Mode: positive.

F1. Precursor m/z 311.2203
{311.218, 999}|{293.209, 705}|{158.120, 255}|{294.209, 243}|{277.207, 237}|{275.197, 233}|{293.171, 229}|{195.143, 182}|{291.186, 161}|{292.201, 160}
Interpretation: Precursor loses H2O to 293.209. RT 264 s.

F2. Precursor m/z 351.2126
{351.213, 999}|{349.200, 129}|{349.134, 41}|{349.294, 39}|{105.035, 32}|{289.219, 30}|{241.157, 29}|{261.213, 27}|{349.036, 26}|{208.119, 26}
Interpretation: Ion formula probably C20H31O5+. A better scan would help confirm this. RT 268 s.

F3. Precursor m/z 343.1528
{163.075, 999} C10H11O2+|{105.032, 135} C7H5O+|{164.082, 101}|{163.031, 92}|{341.282, 89}|{341.261, 77}|{169.108, 59}|{341.193, 48}|{185.098, 45} C13H13O+|{325.196, 44}
Interpretation: Tentatively Di(propylene glycol) dibenzoate, CC(COCC(C)OC(=O)c1ccccc1)OC(=O)c1ccccc1 (C20H22O5, [M+H]+). Estimated probability 0.60. RT 277 s.
Ranked candidates for C20H22O5 [M+H]+: Di(propylene glycol) dibenzoate, CC(COCC(C)OC(=O)c1ccccc1)OC(=O)c1ccccc1 60%; 2-(2-benzoyloxypropoxy)propyl benzoate, CC(COC(=O)c1ccccc1)OCC(C)OC(=O)c1ccccc1 4%; something else 36%

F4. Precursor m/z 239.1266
{163.077, 999} C10H11O2+|{105.034, 444} C7H5O+|{164.081, 134}|{169.119, 76}|{221.147, 75}|{106.025, 67}|{117.098, 65}|{181.063, 59}|{162.931, 55}|{210.023, 55}
Interpretation: C13H19O4+; most likely C13H18O4 as [M+H]+. No structure assigned. Likely class: Benzene and substituted derivatives. A better scan would help confirm this. Estimated probability 0.93. RT 273 s.
Ranked candidates for C13H18O4 [M+H]+: 1-(2-hydroxypropoxy)propan-2-yl benzoate, CC(O)COCC(C)OC(=O)c1ccccc1 30%; 3-(3-hydroxypropoxy)propyl benzoate, O=C(OCCCOCCCO)c1ccccc1 11%; 2-(2-hydroxypropoxy)propyl benzoate, CC(O)COC(C)COC(=O)c1ccccc1 5%; 1-(1-hydroxypropan-2-yloxy)propan-2-yl benzoate, CC(CO)OCC(C)OC(=O)c1ccccc1 5%; 2-(1-hydroxypropan-2-yloxy)propyl benzoate, CC(CO)OC(C)COC(=O)c1ccccc1 3%; something else 46%

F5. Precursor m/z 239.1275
{163.074, 999} C10H11O2+|{105.034, 259} C7H5O+|{239.126, 146} C13H19O4+ precursor|{164.077, 88}|{117.089, 73} C6H13O2+|{117.065, 50}|{223.149, 49}|{97.065, 45} C6H9O+|{125.091, 38}|{109.065, 37}
Interpretation: C13H19O4+; most likely C13H18O4 as [M+H]+. No structure assigned. A better scan would help confirm this. Estimated probability 0.93. RT 271 s.
Ranked candidates for C13H18O4 [M+H]+: 1-(2-hydroxypropoxy)propan-2-yl benzoate, CC(O)COCC(C)OC(=O)c1ccccc1 17%; 1-(1-hydroxypropan-2-yloxy)propan-2-yl benzoate, CC(CO)OCC(C)OC(=O)c1ccccc1 8%; 2-(2-hydroxypropoxy)propyl benzoate, CC(O)COC(C)COC(=O)c1ccccc1 8%; 3-(3-hydroxypropoxy)propyl benzoate, O=C(OCCCOCCCO)c1ccccc1 5%; 2-(1-hydroxypropan-2-yloxy)propyl benzoate, CC(CO)OC(C)COC(=O)c1ccccc1 4%; something else 58%

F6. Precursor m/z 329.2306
{211.132, 999} C12H19O3+|{293.212, 565} C18H29O3+|{311.222, 340} C18H31O4+|{149.052, 186}|{312.190, 156}|{151.114, 153}|{193.126, 148}|{175.110, 134}|{157.121, 119} C9H17O2+|{189.110, 111}
Interpretation: Ion formula probably C18H33O5+. Estimated probability 0.83. RT 266 s.

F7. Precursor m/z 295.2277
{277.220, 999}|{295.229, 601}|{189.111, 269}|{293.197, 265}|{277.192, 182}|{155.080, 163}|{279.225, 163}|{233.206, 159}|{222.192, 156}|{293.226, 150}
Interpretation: Ion formula probably C18H31O3+. A better scan would help confirm this. RT 270 s.

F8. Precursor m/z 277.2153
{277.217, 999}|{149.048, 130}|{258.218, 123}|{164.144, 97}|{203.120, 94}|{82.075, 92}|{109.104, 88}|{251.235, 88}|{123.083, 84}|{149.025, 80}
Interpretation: Ion formula probably C18H29O2+. A better scan would help confirm this. RT 263 s.

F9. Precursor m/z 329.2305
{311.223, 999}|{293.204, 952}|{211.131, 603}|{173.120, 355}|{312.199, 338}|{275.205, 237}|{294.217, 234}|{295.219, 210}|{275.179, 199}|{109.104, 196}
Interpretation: Composition C18H33O5+; not identified further. A better scan would help confirm this. Much of the strong signal is not assigned to this ion. RT 264 s.

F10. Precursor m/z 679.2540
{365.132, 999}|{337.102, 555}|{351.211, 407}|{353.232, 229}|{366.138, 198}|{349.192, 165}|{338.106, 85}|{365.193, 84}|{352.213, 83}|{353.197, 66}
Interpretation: Candidate ion formulas, none certain: C33H43O15+ (score 0.29, explains 92%). RT 266 s.

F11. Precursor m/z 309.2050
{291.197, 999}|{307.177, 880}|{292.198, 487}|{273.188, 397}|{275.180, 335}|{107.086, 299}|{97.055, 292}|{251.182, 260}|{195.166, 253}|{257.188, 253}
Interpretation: Ion formula probably C18H29O4+. A better scan would help confirm this. RT 276 s.

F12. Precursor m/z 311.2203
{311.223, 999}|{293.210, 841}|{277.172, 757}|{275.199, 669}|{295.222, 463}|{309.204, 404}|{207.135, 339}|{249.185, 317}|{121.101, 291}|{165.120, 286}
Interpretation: Ion formula probably C18H31O4+. Much of the strong signal is not assigned to this ion. RT 270 s.

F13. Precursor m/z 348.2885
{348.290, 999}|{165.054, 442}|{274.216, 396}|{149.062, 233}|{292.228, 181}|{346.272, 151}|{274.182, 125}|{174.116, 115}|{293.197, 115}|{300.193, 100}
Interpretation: Ion formula probably C22H38NO2+. A better scan would help confirm this. RT 276 s.

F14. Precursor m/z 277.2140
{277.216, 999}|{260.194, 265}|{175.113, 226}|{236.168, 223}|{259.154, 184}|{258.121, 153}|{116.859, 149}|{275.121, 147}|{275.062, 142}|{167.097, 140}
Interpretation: Ion formula probably C18H29O2+. A better scan would help confirm this. Much of the strong signal is not assigned to this ion. RT 266 s.

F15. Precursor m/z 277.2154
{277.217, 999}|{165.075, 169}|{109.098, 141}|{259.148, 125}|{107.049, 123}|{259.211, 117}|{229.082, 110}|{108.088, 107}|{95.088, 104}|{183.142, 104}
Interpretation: Ion formula probably C18H29O2+. RT 276 s.

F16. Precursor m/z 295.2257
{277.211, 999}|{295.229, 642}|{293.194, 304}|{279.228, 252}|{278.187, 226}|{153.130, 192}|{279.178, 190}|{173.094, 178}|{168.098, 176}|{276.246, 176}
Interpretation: Ion formula probably C18H31O3+. A better scan would help confirm this. Much of the strong signal is not assigned to this ion. RT 267 s.

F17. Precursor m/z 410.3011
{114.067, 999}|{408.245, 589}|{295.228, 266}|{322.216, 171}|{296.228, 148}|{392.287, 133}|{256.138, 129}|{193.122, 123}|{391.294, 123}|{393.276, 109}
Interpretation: Precursor loses NH3 to 393.276. RT 275 s.

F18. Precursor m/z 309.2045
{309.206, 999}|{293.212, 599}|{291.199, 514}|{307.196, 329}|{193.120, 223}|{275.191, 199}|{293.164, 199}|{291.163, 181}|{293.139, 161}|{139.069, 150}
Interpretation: Ion formula probably C18H29O4+. A better scan would help confirm this. RT 277 s.

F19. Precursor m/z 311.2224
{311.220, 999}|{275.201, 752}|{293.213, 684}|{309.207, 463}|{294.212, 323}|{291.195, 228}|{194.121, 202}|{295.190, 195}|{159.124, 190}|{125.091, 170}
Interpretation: Ion formula probably C18H31O4+. RT 273 s.

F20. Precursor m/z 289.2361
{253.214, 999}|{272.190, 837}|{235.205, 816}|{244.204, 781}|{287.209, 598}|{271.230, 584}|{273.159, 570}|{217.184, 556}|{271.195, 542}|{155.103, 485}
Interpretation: Ion formula probably C16H33O4+. Much of the strong signal is not assigned to this ion. RT 266 s.

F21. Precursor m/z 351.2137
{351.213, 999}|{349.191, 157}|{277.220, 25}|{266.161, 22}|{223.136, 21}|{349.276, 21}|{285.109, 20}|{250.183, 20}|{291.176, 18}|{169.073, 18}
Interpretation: Ion formula probably C20H31O5+. A better scan would help confirm this. RT 266 s.

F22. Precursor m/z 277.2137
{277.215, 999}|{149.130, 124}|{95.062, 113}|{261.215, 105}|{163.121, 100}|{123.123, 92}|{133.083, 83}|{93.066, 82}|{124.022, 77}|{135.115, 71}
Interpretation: Ion formula probably C18H29O2+. A better scan would help confirm this. RT 277 s.

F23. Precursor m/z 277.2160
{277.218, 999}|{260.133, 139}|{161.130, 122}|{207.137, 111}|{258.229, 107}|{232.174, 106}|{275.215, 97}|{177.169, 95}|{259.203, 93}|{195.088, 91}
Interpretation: Composition C18H29O2+; not identified further. A better scan would help confirm this. RT 264 s.

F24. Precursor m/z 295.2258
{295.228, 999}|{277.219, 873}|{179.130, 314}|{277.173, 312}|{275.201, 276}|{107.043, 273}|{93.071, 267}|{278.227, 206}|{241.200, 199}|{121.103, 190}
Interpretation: Ion formula probably C18H31O3+. Much of the strong signal is not assigned to this ion. RT 266 s.

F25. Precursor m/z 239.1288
{163.075, 999} C10H11O2+|{164.087, 225}|{239.133, 179}|{117.090, 122} C6H13O2+|{106.035, 79}|{203.179, 69}|{179.112, 63}|{164.063, 57}|{175.153, 55}|{165.066, 51}
Interpretation: C13H19O4+; most likely C13H18O4 as [M+H]+. No structure assigned. Likely class: Benzene and substituted derivatives. A better scan would help confirm this. Estimated probability 0.84. RT 274 s.
Ranked candidates for C13H18O4 [M+H]+: 1-(2-hydroxypropoxy)propan-2-yl benzoate, CC(O)COCC(C)OC(=O)c1ccccc1 29%; 1-(1-hydroxypropan-2-yloxy)propan-2-yl benzoate, CC(CO)OCC(C)OC(=O)c1ccccc1 6%; something else 65%

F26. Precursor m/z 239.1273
{163.076, 999} C10H11O2+|{105.033, 211} C7H5O+|{239.128, 142} C13H19O4+ precursor|{164.078, 140}|{117.093, 115} C6H13O2+|{163.034, 86}|{118.098, 75}|{153.086, 65}|{162.994, 60}|{165.080, 51}
Interpretation: C13H19O4+; most likely C13H18O4 as [M+H]+. No structure assigned. A better scan would help confirm this. Estimated probability 0.93. RT 276 s.
Ranked candidates for C13H18O4 [M+H]+: 1-(2-hydroxypropoxy)propan-2-yl benzoate, CC(O)COCC(C)OC(=O)c1ccccc1 17%; 1-(1-hydroxypropan-2-yloxy)propan-2-yl benzoate, CC(CO)OCC(C)OC(=O)c1ccccc1 8%; 2-(2-hydroxypropoxy)propyl benzoate, CC(O)COC(C)COC(=O)c1ccccc1 8%; 3-(3-hydroxypropoxy)propyl benzoate, O=C(OCCCOCCCO)c1ccccc1 5%; 2-(1-hydroxypropan-2-yloxy)propyl benzoate, CC(CO)OC(C)COC(=O)c1ccccc1 4%; something else 58%

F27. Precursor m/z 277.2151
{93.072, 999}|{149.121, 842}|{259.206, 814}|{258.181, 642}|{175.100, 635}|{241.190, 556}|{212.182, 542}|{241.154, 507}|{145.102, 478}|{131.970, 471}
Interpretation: Composition C18H29O2+; not identified further. A better scan would help confirm this. RT 271 s.

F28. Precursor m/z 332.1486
{149.060, 999} C9H9O2+|{165.056, 552} C9H9O3+|{165.031, 124}|{279.219, 101}|{277.217, 101}|{166.058, 91}|{278.218, 66}|{149.029, 60}|{105.038, 57}|{150.064, 54}
Interpretation: Ion formula probably C18H22NO5+. Estimated probability 0.84. RT 277 s.

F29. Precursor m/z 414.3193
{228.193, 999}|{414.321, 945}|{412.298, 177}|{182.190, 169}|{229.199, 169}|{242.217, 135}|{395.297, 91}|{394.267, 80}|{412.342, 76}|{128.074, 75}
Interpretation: Ion formula probably C23H44NO5+. A better scan would help confirm this. RT 270 s.

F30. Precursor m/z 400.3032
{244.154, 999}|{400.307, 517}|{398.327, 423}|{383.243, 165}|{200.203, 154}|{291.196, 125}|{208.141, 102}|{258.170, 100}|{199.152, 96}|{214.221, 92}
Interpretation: No annotation. RT 270 s.

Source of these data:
Sample origin: Homo sapiens
MS platform: maXis
Sample: material: skin swab; extract: 80% methanol; clinical group: deceased; method: reverse phase C18, positive ESI, maXis II; treatment: decomposition of donor body outdoors
Study: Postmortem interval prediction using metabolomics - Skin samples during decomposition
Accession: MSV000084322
